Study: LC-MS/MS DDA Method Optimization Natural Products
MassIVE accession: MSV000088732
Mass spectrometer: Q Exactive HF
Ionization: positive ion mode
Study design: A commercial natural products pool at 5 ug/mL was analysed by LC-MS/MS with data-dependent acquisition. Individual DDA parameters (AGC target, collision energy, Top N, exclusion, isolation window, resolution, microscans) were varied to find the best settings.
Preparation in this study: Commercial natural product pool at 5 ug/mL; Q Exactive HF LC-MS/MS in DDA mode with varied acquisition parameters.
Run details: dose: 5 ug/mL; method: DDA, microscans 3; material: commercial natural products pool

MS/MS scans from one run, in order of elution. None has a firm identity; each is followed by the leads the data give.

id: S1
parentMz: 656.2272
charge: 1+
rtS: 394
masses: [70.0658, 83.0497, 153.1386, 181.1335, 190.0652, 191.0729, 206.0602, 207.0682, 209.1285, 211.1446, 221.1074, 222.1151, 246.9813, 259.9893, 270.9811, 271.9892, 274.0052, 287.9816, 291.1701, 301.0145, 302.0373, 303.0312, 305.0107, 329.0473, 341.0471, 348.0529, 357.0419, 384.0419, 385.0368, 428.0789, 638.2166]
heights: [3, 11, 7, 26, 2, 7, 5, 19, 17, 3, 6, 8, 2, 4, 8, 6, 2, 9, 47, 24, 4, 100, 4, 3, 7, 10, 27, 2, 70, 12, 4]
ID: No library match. Formula: undetermined. Small ions: 153.1386 C9H17N2+, 83.0497 C5H7O+.

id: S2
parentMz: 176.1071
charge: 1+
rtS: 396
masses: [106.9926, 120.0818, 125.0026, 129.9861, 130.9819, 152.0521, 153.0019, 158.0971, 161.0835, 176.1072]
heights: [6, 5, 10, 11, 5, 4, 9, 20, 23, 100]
assignment: [null, "C8H10N+ loss of C3H4O", null, null, null, null, null, "C11H12N+ loss of H2O", "C10H11NO+•", "precursor"]
ID: Tentatively P-Dimethylaminocinnamaldehyde, CN(C)c1ccc(C=CC=O)cc1 (C11H13NO, [M+H]+).
Structure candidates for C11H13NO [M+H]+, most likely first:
P-Dimethylaminocinnamaldehyde, CN(C)c1ccc(C=CC=O)cc1 (62%)
6-(methylamino)-3,4-dihydro-1H-naphthalen-2-one, CNc1ccc2c(c1)CCC(=O)C2 (4%)
something else (34%)

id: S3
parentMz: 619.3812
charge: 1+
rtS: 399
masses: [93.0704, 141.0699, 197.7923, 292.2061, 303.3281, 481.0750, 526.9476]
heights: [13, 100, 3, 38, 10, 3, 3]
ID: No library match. Formula: undetermined. Small ions: 141.0699 C11H9+, 93.0704 C7H9+.
